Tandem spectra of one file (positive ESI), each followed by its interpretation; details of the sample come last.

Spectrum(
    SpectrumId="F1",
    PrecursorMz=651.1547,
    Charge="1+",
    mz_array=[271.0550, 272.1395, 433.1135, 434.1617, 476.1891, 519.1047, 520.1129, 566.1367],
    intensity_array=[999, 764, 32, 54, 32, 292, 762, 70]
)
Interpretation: The ion is C29H31O17+. A better scan would help confirm this. Estimated probability 0.98. It comes off at 55.1 min. Energy setting: 35.
Peak assignments: m/z 272.1395 C17H20O3+•

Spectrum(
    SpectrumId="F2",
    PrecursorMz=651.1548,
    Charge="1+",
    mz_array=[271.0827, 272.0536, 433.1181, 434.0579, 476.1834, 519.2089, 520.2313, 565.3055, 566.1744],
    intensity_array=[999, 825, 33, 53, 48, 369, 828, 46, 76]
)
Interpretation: The ion is C29H31O17+. A better scan would help confirm this. It comes off at 55.1 min. Energy setting: 35.

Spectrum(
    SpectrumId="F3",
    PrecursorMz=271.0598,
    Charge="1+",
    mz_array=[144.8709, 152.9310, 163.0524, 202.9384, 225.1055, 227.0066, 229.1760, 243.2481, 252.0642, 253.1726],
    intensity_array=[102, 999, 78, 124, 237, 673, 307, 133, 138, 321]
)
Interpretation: The ion is C15H11O5+. May be an in-source fragment. It comes off at 55.2 min. Energy setting: 35.

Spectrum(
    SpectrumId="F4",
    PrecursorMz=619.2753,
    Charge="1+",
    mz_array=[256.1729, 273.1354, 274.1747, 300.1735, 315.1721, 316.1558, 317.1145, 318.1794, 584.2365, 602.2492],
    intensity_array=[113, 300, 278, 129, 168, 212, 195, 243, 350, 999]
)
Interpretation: Tentative composition C33H39N4O8+. Estimated probability 0.53. It comes off at 55.2 min. Energy setting: 35.
Peak assignments: m/z 273.1354 C14H17N4O2+; m/z 300.1735 C22H22N+; m/z 315.1721 C21H21N3+•; m/z 316.1558 C18H22NO4+; m/z 317.1145 C16H17N2O5+; m/z 602.2492 C33H36N3O8+ (loss of NH3)

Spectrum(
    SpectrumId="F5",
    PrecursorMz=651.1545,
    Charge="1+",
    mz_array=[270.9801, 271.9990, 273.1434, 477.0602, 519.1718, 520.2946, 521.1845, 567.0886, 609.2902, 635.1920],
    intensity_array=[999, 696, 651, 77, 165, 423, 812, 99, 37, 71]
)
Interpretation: The ion is C29H31O17+. A better scan would help confirm this. Some main peaks are unassigned, so the spectrum may be mixed. It comes off at 55.2 min. Energy setting: 35.

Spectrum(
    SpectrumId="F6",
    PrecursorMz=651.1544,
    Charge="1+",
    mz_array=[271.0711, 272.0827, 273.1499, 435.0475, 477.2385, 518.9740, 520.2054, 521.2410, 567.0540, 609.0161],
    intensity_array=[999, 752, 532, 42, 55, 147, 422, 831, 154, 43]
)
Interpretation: The ion is C29H31O17+. A better scan would help confirm this. Some main peaks are unassigned, so the spectrum may be mixed. It comes off at 55.2 min. Energy setting: 35.

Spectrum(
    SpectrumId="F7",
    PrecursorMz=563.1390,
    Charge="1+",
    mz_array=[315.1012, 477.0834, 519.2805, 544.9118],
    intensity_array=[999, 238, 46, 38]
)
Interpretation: Formula candidates: C26H27O14+ 0.85. If right, neutral C26H26O14, [M+H]+. Assuming C26H27O14+: fragment formulas: 477.0834 C25H17O10+, 315.1012 C21H15O3+. The spectrum may be mixed. It comes off at 55.2 min. Energy setting: 35.

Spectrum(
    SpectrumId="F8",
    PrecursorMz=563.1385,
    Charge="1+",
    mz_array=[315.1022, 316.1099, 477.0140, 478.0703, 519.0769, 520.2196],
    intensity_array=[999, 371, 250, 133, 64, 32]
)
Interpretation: Formula candidates: C24H28NaO14+ 0.23. It comes off at 55.3 min. Energy setting: 35.

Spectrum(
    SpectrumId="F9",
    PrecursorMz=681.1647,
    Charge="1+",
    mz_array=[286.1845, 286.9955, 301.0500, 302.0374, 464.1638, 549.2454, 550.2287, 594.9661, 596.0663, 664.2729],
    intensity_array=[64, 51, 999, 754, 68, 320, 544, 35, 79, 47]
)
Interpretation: Tentative composition C30H33O18+. Estimated probability 0.57. It comes off at 55.4 min. Energy setting: 35.

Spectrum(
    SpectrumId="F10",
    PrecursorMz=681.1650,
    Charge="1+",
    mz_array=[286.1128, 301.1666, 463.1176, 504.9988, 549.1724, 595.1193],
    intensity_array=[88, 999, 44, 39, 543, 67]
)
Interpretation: Formula candidates: C22H39N2O18P2+ 0.10. It comes off at 55.4 min. Energy setting: 35.

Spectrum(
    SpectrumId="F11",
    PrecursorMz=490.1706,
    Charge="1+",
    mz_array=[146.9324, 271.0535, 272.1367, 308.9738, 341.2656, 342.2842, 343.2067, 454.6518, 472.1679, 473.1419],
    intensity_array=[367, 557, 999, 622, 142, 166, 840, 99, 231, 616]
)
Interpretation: Formula candidates: C20H34N3O5P2S+ 0.45. It comes off at 56.0 min. Energy setting: 35.

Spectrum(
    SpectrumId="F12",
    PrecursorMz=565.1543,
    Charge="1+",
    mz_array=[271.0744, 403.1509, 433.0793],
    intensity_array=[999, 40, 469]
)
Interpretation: Formula candidates: C20H30N4O13P+ 0.13. It comes off at 56.1 min. Energy setting: 35.

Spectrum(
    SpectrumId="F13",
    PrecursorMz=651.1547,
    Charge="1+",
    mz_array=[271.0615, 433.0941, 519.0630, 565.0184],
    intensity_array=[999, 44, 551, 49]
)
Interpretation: Formula candidates: C23H32N4O16P+ 0.10. It comes off at 56.2 min. Energy setting: 35.

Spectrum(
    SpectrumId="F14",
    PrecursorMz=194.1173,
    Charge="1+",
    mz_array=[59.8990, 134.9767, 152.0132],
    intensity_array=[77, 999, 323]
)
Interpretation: Tentative composition C11H16NO2+. Some main peaks are unassigned, so the spectrum may be mixed. It comes off at 56.3 min. Energy setting: 35.

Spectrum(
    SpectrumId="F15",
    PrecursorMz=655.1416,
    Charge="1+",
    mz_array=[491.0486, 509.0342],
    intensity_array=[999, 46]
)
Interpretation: Formula candidates: C30H27N2O15+ 0.18. It comes off at 56.7 min. Energy setting: 35.

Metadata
Listed for the study as a whole: Petroselinum crispum, blank sample
Instrument: LTQ-FT (Thermo Fisher Scientific)
Sample metadata: organism: Petroselinum crispum; cultivar: Paramount; tissue: shoot; treatment: greenhouse grown
Dataset: LC-MS analysis of parsley
